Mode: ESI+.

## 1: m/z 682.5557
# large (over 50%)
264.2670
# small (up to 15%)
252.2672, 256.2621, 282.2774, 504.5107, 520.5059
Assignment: A weak lead: HexCer 34:1;O2, C40H77NO8, [M+H-H2O]+. Confidence 0.59. It comes off at 51.6 min.
Peak assignments: 252.2672 = C17H34N+; 264.2670 = C18H34N+; 282.2774 = C18H36NO+

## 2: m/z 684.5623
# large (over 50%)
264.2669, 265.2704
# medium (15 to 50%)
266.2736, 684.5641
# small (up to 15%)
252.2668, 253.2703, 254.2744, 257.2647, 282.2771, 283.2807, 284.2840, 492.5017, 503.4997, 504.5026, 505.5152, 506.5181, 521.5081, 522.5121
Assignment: Best ion formula, uncertain: C40H79NO5P+. Another ion of the same compound would help confirm this. Much of the strong signal is not assigned to this ion. It comes off at 51.7 min.

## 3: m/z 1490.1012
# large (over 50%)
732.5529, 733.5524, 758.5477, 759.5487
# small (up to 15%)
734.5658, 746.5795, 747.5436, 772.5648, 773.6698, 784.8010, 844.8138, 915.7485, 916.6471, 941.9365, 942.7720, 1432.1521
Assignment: Best ion formula, uncertain: C80H160N2NaO16P2+. Another ion of the same compound would help confirm this. Much of the strong signal is not assigned to this ion. It comes off at 51.7 min.

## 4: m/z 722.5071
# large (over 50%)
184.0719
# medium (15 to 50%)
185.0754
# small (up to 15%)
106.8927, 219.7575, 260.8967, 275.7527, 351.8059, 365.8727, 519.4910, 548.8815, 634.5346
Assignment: Best ion formula, uncertain: C41H73NO7P+. Likely class: Glycerophospholipids. Confidence 0.74. It comes off at 51.9 min.
Peak assignments: 184.0719 = C5H15NO4P+; 519.4910 = C38H63+

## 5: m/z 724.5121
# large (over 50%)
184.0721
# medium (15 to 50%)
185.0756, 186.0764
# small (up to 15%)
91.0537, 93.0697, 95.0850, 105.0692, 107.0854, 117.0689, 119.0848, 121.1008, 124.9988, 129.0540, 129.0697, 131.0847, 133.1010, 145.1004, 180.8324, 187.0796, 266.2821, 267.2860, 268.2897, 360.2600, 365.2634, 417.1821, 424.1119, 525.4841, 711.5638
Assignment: Best ion formula, uncertain: C41H73NO7P+. What was isolated is the M+2 isotope of that ion. Confidence 0.74. It comes off at 52.6 min.

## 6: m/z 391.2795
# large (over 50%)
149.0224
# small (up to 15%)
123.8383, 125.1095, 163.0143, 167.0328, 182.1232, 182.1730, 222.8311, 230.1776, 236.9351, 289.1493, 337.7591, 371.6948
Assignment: Tentative formulas, best first: C24H39O4+ (score 0.12, explains 41%). It comes off at 52.7 min.

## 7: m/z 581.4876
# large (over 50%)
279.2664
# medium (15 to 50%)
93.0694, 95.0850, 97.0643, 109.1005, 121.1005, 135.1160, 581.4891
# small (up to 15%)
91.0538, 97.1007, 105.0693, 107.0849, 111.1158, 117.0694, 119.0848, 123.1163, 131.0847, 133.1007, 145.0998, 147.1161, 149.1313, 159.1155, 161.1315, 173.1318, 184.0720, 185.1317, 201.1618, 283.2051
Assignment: Best ion formula, uncertain: C39H65O3+. It comes off at 52.8 min.
Peak assignments: 91.0538 = C7H7+; 93.0694 = C7H9+; 95.0850 = C7H11+; 97.0643 = C6H9O+; 97.1007 = C7H13+; 105.0693 = C8H9+; 107.0849 = C8H11+; 109.1005 = C8H13+; 117.0694 = C9H9+; 119.0848 = C9H11+; 121.1005 = C9H13+; 123.1163 = C9H15+; 131.0847 = C10H11+; 133.1007 = C10H13+; 135.1160 = C10H15+; 145.0998 = C11H13+; 149.1313 = C11H17+; 159.1155 = C12H15+; 161.1315 = C12H17+; 173.1318 = C13H17+; 279.2664 = C19H35O+; 283.2051 = C20H27O+; 581.4891 = precursor

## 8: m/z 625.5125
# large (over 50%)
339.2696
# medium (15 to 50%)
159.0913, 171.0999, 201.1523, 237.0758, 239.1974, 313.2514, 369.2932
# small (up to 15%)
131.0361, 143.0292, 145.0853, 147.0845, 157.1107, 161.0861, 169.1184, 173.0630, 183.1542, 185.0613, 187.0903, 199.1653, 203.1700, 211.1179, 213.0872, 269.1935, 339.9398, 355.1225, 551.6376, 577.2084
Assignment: Composition C41H69O4+; not identified further. A better scan would help confirm this. It comes off at 53.4 min.

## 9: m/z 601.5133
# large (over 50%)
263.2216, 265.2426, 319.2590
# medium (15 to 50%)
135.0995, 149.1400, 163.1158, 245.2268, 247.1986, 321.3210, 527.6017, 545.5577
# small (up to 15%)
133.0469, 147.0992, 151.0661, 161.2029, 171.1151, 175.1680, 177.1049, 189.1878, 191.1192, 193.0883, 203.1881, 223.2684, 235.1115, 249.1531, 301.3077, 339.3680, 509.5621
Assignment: Composition C39H69O4+; not identified further. A better scan would help confirm this. Much of the strong signal is not assigned to this ion. It comes off at 54.0 min.

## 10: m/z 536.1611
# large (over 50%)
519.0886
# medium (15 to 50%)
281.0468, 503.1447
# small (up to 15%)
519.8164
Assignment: Likely siloxane background ion. A better scan would help confirm this. Confidence 0.93. It comes off at 54.4 min.

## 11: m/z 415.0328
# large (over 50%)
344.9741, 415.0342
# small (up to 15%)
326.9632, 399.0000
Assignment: Likely inorganic or metal-containing ion. Confidence 0.80. It comes off at 54.4 min.

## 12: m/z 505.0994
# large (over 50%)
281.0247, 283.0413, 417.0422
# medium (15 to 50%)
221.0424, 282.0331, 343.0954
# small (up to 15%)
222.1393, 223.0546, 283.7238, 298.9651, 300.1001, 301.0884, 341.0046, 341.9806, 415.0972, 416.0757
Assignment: Likely siloxane background ion. A better scan would help confirm this. Confidence 0.93. It comes off at 54.5 min.

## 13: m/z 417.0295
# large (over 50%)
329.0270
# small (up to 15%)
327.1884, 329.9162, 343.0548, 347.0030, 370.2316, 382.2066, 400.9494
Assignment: Likely inorganic or metal-containing ion. A better scan would help confirm this. Confidence 0.78. It comes off at 54.6 min.

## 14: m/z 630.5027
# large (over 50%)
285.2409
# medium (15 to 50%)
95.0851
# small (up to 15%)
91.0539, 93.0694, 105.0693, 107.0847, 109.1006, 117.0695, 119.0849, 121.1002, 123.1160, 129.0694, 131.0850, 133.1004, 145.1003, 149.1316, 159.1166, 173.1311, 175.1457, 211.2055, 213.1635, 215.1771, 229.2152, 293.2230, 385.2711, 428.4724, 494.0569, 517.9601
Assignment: Best ion formula, uncertain: C39H68NO5+. It comes off at 54.7 min.
Peak assignments: 91.0539 = C7H7+; 93.0694 = C7H9+; 95.0851 = C7H11+; 105.0693 = C8H9+; 109.1006 = C8H13+; 117.0695 = C9H9+; 119.0849 = C9H11+; 123.1160 = C9H15+; 131.0850 = C10H11+; 133.1004 = C10H13+; 145.1003 = C11H13+; 159.1166 = C12H15+; 213.1635 = C16H21+; 229.2152 = C14H29O2+; 285.2409 = C17H33O3+; 385.2711 = C25H37O3+

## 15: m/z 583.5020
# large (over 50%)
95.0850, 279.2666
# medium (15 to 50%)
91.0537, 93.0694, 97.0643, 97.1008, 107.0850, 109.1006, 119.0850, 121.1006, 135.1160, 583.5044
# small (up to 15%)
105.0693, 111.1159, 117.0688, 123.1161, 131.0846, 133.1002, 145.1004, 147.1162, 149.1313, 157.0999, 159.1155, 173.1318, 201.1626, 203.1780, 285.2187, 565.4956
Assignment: Best ion formula, uncertain: C39H67O3+. Confidence 0.51. It comes off at 55.0 min.
Peak assignments: 91.0537 = C7H7+; 93.0694 = C7H9+; 95.0850 = C7H11+; 97.0643 = C6H9O+; 97.1008 = C7H13+; 105.0693 = C8H9+; 107.0850 = C8H11+; 109.1006 = C8H13+; 111.1159 = C8H15+; 117.0688 = C9H9+; 119.0850 = C9H11+; 121.1006 = C9H13+; 123.1161 = C9H15+; 131.0846 = C10H11+; 133.1002 = C10H13+; 135.1160 = C10H15+; 145.1004 = C11H13+; 147.1162 = C11H15+; 149.1313 = C11H17+; 157.0999 = C12H13+; 159.1155 = C12H15+; 173.1318 = C13H17+; 201.1626 = C15H21+; 203.1780 = C15H23+; 279.2666 = C19H35O+; 285.2187 = C20H29O+; 565.4956 = C39H65O2+ (loss of H2O); 583.5044 = precursor

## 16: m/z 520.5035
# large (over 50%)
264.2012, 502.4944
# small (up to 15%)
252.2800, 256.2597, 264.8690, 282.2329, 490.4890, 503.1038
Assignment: Composition C34H66NO2+; not identified further. A better scan would help confirm this. It comes off at 55.1 min.

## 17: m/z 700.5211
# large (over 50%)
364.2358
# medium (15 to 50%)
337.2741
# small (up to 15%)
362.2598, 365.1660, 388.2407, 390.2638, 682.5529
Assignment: Composition C39H75NO7P+; not identified further. Likely class: Glycerophospholipids. A better scan would help confirm this. Confidence 0.97. It comes off at 55.2 min.
Peak assignments: 337.2741 = C24H35N+•

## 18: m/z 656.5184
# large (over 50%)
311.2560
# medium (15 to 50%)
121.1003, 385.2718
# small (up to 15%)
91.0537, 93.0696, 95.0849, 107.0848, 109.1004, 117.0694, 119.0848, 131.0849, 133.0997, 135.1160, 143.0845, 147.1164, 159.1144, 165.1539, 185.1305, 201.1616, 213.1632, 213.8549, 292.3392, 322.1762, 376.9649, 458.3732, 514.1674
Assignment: Best ion formula, uncertain: C41H70NO5+. It comes off at 55.3 min.
Peak assignments: 91.0537 = C7H7+; 93.0696 = C7H9+; 95.0849 = C7H11+; 107.0848 = C8H11+; 109.1004 = C8H13+; 117.0694 = C9H9+; 119.0848 = C9H11+; 121.1003 = C9H13+; 131.0849 = C10H11+; 133.0997 = C10H13+; 135.1160 = C10H15+; 143.0845 = C11H11+; 147.1164 = C11H15+; 185.1305 = C14H17+; 201.1616 = C15H21+; 213.1632 = C16H21+; 311.2560 = C19H35O3+; 385.2718 = C25H37O3+

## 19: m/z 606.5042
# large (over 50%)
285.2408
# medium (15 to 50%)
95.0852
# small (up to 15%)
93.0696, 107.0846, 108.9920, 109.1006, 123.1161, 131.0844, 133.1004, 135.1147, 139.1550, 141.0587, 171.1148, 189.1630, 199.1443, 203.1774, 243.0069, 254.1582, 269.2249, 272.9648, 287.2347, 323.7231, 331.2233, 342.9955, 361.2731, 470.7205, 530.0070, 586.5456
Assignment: Best ion formula, uncertain: C37H68NO5+. It comes off at 55.5 min.
Peak assignments: 93.0696 = C7H9+; 95.0852 = C7H11+; 107.0846 = C8H11+; 109.1006 = C8H13+; 123.1161 = C9H15+; 131.0844 = C10H11+; 133.1004 = C10H13+; 189.1630 = C14H21+; 203.1774 = C15H23+; 269.2249 = C20H29+; 285.2408 = C17H33O3+; 287.2347 = C20H31O+; 331.2233 = C21H31O3+; 361.2731 = C23H37O3+

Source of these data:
Organism or sample type: Mus musculus
Sample metadata: material: lung; strain: C57BL/6J; method: LC-MS/MS lipidomics, HSS T3 column, Velos Orbitrap, positive mode
Dataset: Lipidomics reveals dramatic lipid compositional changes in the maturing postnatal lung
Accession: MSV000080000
